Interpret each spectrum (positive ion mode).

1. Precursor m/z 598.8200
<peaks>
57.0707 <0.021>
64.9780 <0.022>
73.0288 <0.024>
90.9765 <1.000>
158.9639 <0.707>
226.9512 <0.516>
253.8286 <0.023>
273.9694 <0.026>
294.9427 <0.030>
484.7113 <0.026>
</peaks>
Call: Likely inorganic or metal-containing ion. Elutes at 418 s.

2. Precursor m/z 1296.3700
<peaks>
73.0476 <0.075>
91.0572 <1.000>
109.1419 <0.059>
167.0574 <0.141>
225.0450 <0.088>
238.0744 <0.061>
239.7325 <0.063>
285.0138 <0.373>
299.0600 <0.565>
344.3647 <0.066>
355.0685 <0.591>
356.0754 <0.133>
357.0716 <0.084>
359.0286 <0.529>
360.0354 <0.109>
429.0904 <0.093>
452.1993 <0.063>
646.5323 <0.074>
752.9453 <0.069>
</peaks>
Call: Likely siloxane background ion. Elutes at 420 s.

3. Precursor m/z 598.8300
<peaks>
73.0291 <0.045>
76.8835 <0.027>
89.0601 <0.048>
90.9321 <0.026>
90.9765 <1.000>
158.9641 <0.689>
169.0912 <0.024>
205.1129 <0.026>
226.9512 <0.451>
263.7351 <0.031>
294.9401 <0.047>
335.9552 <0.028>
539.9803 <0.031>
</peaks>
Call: Likely inorganic or metal-containing ion. Elutes at 428 s.

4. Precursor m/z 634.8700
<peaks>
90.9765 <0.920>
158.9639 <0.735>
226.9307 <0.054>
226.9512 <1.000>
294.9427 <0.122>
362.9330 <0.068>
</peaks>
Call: Likely inorganic or metal-containing ion. Elutes at 414 s.

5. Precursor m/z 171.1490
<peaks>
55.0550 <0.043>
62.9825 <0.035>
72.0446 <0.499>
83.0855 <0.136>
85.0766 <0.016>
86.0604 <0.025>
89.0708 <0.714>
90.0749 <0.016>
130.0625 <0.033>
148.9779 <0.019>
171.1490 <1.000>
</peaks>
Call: Likely formula C9H18N2O ([M+H]+, ion C9H19N2O+). Elutes at 419 s.
Chance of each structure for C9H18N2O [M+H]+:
3-Cyclohexyl-1,1-dimethylurea, CN(C)C(=O)NC1CCCCC1, p=0.28
not listed, p=0.72
Peak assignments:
55.0550: C4H7+ (C5H12N2O lost)
72.0446: C3H6NO+ (C6H13N lost)
83.0855: C6H11+ (C3H8N2O lost)
89.0708: C3H9N2O+ (C6H10 lost)
171.1490: C9H19N2O+ (precursor)

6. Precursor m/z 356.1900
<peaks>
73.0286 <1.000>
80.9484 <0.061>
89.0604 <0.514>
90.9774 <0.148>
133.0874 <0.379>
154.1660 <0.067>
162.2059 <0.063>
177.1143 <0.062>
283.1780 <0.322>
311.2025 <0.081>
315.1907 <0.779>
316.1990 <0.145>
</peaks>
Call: Fragments with one fitting formula: 89.0604 C4H9O2+, 73.0286 C3H5O2+. No formula scored well. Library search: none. Elutes at 428 s.

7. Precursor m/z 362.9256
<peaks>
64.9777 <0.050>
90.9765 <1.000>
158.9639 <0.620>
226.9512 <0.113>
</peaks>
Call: Likely salt cluster ion: C5H5O10Na6+. Elutes at 426 s.

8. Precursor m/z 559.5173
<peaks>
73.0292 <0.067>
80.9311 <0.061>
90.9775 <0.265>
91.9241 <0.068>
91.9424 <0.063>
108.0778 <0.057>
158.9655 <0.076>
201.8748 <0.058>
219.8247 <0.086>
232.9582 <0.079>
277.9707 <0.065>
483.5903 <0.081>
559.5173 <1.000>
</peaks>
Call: Likely inorganic or metal-containing ion. This scan alone may not settle the call. Elutes at 418 s.

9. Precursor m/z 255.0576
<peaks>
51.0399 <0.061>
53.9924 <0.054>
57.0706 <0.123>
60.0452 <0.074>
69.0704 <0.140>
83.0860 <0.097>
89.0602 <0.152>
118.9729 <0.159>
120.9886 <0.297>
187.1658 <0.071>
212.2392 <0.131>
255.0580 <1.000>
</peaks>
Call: Fragments with one fitting formula: 89.0602 C4H9O2+, 60.0452 C2H6NO+. Formula candidates: C8H12N2NaO6+ 0.09. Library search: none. Elutes at 421 s.

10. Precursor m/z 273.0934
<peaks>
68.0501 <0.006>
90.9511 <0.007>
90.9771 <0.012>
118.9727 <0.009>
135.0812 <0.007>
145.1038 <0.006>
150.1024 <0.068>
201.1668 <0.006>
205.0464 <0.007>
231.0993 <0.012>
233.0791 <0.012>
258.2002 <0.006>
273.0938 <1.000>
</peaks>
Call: Fragments with one fitting formula: 68.0501 C4H6N+. No formula scored well. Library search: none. Elutes at 415 s.

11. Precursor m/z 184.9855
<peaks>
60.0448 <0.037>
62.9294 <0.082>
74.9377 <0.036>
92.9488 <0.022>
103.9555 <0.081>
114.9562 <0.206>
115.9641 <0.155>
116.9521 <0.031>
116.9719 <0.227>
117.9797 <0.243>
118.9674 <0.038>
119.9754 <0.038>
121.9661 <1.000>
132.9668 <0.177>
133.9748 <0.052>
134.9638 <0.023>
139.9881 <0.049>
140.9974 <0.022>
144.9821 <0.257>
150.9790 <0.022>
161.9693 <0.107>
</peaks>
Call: Likely inorganic or metal-containing ion. Elutes at 420 s.

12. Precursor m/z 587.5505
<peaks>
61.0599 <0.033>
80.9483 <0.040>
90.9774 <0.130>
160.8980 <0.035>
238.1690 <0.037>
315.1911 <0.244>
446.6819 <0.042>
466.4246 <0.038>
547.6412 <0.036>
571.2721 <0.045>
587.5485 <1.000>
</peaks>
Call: Likely inorganic or metal-containing ion. Elutes at 424 s.

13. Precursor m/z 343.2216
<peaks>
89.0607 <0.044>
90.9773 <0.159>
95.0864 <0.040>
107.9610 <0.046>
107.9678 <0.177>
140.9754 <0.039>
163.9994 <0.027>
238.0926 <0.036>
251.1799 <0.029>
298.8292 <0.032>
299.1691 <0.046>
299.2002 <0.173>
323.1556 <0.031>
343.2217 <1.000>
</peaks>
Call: Fragments with one fitting formula: 95.0864 C7H11+, 89.0607 C4H9O2+. No formula scored well. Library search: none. Elutes at 414 s.

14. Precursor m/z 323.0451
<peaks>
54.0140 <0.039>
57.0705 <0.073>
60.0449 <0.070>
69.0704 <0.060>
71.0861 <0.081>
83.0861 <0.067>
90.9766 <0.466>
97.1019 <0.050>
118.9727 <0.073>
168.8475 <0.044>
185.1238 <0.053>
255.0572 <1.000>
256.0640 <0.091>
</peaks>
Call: Fragments with one fitting formula: 83.0861 C6H11+, 71.0861 C5H11+, 69.0704 C5H9+, 60.0449 C2H6NO+, 57.0705 C4H9+. No formula scored well. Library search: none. Elutes at 431 s.

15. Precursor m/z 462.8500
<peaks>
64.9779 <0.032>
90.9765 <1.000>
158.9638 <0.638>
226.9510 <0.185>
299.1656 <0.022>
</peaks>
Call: Likely salt cluster ion: C4H8O10Cl2Na6K+. Elutes at 419 s.

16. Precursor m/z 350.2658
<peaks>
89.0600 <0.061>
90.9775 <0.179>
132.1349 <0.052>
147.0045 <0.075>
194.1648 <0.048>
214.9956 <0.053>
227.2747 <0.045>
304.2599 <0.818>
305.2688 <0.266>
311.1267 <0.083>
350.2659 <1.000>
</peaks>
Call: Neutral losses: CH2O2 to 304.2599. Fragments with one fitting formula: 89.0600 C4H9O2+. No formula scored well. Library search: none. Elutes at 432 s.

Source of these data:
Source: Homo sapiens
Acquired on: Q Exactive
Preparation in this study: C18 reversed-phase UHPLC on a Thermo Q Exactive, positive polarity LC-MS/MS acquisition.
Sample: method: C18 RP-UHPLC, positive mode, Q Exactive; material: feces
Data set: ONR HumanStudy
Tags: Sleep
